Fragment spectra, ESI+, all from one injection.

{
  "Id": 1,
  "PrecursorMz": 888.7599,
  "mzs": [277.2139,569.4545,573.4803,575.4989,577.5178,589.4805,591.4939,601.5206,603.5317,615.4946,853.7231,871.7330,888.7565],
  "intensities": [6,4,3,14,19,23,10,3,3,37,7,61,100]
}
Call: Precursor loses NH3 to 871.7330, H2O + NH3 to 853.7231. No confident formula. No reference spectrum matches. tR 568 s.

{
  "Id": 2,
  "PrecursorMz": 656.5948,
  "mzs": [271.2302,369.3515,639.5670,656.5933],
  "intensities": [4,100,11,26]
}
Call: C43H78NO3+; most likely C43H74O3 as [M+NH4]+. No structure assigned. tR 569 s.
Peaks: 656.5933 C43H78NO3+ precursor | 369.3515 C27H45+

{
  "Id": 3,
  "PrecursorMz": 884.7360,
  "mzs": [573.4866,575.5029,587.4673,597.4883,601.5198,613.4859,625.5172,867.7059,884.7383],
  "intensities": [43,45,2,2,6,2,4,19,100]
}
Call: Best ion formula, uncertain: C55H98NO7+. tR 570 s.
Peaks: 884.7383 C55H98NO7+ precursor | 867.7059 C55H95O7+ (NH3 lost) | 625.5172 C41H69O4+ | 613.4859 C39H65O5+ | 601.5198 C39H69O4+ | 597.4883 C39H65O4+ | 587.4673 C37H63O5+ | 575.5029 C37H67O4+ | 573.4866 C37H65O4+

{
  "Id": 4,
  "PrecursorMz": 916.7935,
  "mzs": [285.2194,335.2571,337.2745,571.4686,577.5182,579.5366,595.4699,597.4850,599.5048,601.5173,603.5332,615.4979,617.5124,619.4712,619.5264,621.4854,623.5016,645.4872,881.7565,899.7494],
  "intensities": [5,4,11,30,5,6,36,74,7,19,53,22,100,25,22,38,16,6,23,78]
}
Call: C57H106NO7+; most likely C57H102O7 as [M+NH4]+. No structure assigned. tR 578 s.
Peaks: 881.7565 C57H101O6+ (H2O + NH3 lost) | 619.5264 C39H71O5+ | 617.5124 C39H69O5+ | 615.4979 C39H67O5+ | 603.5332 C39H71O4+ | 601.5173 C39H69O4+ | 599.5048 C39H67O4+ | 579.5366 C37H71O4+ | 577.5182 C37H69O4+ | 571.4686 C37H63O4+ | 337.2745 C21H37O3+ | 335.2571 C21H35O3+

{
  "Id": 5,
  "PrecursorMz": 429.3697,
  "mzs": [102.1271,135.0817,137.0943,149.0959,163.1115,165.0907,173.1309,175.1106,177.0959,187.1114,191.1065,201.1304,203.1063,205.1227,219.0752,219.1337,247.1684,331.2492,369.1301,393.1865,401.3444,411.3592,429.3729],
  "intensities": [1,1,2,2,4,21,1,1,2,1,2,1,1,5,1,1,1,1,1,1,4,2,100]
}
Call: Candidate ion formulas, none certain: C29H49O2+, score 0.61; C24H49N2O4+, score 0.28. Assuming C29H49O2+: peaks explained: 247.1684 C16H23O2+, 205.1227 C13H17O2+, 203.1063 C13H15O2+, 191.1065 C12H15O2+, 187.1114 C13H15O+, 165.0907 C10H13O2+, 163.1115 C11H15O+, 149.0959 C10H13O+. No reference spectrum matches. tR 584 s.

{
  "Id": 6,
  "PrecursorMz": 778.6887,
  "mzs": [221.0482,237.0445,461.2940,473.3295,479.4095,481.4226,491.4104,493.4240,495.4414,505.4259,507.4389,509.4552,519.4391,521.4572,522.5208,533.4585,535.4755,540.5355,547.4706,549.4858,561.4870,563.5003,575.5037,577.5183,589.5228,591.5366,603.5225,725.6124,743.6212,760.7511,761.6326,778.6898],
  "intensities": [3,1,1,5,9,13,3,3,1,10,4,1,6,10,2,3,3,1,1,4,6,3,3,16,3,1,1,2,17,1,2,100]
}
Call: Ion formula C48H92NO6+; adduct and structure open. tR 585 s.
Peaks: 778.6898 C48H92NO6+ precursor | 591.5366 C38H71O4+ | 577.5183 C37H69O4+ | 575.5037 C37H67O4+ | 563.5003 C36H67O4+ | 561.4870 C36H65O4+ | 549.4858 C35H65O4+ | 547.4706 C35H63O4+ | 540.5355 C34H70NO3+ | 533.4585 C34H61O4+ | 521.4572 C33H61O4+ | 519.4391 C33H59O4+ | 509.4552 C32H61O4+ | 507.4389 C32H59O4+ | 505.4259 C32H57O4+ | 495.4414 C31H59O4+ | 493.4240 C31H57O4+ | 491.4104 C31H55O4+ | 481.4226 C30H57O4+ | 479.4095 C30H55O4+

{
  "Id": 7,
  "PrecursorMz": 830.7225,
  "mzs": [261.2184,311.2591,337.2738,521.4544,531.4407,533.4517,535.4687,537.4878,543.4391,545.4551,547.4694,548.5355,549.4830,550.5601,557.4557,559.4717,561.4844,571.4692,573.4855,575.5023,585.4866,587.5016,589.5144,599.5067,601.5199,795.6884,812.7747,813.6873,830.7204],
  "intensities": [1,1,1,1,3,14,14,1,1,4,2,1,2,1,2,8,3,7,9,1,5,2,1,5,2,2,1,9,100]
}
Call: Ion formula C52H96NO6+; adduct and structure open. Likely class: Glycerolipids. tR 590 s.
Peaks: 830.7204 C52H96NO6+ precursor | 795.6884 C52H91O5+ (H2O + NH3 lost) | 601.5199 C39H69O4+ | 599.5067 C39H67O4+ | 587.5016 C38H67O4+ | 585.4866 C38H65O4+ | 575.5023 C37H67O4+ | 573.4855 C37H65O4+ | 571.4692 C37H63O4+ | 561.4844 C36H65O4+ | 559.4717 C36H63O4+ | 557.4557 C36H61O4+ | 547.4694 C35H63O4+ | 545.4551 C35H61O4+ | 543.4391 C35H59O4+ | 537.4878 C34H65O4+ | 531.4407 C34H59O4+ | 521.4544 C33H61O4+ | 337.2738 C21H37O3+ | 311.2591 C19H35O3+

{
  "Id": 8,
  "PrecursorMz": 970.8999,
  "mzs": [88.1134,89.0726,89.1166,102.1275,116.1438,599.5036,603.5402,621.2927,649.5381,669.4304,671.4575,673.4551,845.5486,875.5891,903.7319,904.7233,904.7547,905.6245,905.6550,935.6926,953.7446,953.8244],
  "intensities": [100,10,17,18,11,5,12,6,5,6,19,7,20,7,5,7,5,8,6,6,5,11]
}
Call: Small ions: 116.1438 C7H18N+, 102.1275 C6H16N+. No confident formula. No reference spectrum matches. tR 616 s.

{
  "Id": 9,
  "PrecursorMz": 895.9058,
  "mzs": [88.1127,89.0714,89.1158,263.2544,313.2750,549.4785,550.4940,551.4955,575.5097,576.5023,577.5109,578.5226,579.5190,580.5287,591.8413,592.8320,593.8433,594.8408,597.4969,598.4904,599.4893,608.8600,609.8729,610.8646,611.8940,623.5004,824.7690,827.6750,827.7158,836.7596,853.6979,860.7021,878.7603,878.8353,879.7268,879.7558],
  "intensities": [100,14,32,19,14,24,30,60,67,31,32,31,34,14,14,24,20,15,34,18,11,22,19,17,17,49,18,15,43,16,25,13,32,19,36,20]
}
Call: Small ions: 89.0714 C3H9N2O+, 88.1127 C5H14N+. No confident formula. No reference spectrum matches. tR 617 s.

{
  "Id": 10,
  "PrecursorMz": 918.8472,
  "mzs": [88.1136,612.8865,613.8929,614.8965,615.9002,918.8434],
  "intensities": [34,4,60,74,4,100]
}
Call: Best ion formula, uncertain: C58H112NO6+. tR 621 s.

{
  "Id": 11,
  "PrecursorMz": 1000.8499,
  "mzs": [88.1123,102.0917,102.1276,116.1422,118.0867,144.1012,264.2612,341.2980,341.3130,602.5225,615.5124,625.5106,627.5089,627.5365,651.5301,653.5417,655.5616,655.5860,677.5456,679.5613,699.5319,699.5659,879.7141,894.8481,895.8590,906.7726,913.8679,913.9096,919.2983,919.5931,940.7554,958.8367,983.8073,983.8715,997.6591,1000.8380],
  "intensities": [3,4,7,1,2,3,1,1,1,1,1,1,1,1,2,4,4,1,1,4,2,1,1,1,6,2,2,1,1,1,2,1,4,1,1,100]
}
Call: Best ion formula, uncertain: C60H115NNaO8+. Another ion of the same compound would help confirm this. tR 626 s.
Peaks: 958.8367 C58H113NNaO7+ (C2H2O lost) | 894.8481 C56H112NO6+ | 655.5860 C40H79O6+ | 655.5616 C41H76NaO4+ | 144.1012 C7H14NO2+ | 118.0867 C5H12NO2+ | 102.1276 C6H16N+ | 102.0917 C5H12NO+ | 88.1123 C5H14N+

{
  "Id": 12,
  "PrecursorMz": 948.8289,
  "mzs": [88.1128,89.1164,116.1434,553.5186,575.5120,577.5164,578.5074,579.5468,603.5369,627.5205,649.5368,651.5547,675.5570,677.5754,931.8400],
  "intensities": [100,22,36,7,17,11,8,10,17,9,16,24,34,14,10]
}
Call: Small ions: 116.1434 C7H18N+, 88.1128 C5H14N+. No confident formula. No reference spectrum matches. tR 631 s.

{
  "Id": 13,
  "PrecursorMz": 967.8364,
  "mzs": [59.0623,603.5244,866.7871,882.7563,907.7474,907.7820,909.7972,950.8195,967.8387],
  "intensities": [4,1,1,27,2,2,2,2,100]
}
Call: Best ion formula, uncertain: C61H111N2O6+. Another ion of the same compound would help confirm this. tR 634 s.
Peaks: 967.8387 C61H111N2O6+ precursor | 950.8195 C61H108NO6+ (NH3 lost) | 909.7972 C58H105N2O5+ (C3H6O lost) | 907.7820 C58H103N2O5+ (C3H8O lost) | 882.7563 C56H100NO6+ (C5H11N lost)

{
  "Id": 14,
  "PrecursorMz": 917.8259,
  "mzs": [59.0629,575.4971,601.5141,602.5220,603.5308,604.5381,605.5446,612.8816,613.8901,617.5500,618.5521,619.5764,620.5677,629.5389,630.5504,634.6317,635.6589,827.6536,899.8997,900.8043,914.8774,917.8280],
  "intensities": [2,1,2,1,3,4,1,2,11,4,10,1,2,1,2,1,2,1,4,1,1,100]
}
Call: Best ion formula, uncertain: C57H109N2O6+. Another ion of the same compound would help confirm this. tR 639 s.
Peaks: 917.8280 C57H109N2O6+ precursor | 900.8043 C57H106NO6+ (NH3 lost) | 619.5764 C39H75N2O3+ | 605.5446 C34H73N2O6+ | 603.5308 C34H71N2O6+ | 601.5141 C34H69N2O6+ | 575.4971 C32H67N2O6+

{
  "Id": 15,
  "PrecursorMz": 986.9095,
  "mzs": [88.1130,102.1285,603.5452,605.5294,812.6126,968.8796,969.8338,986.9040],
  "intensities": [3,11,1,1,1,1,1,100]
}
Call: Small ions: 102.1285 C6H16N+, 88.1130 C5H14N+. No confident formula. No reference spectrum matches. tR 641 s.

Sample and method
Method: QTOF positive mode
Run type: pooled QC
Title: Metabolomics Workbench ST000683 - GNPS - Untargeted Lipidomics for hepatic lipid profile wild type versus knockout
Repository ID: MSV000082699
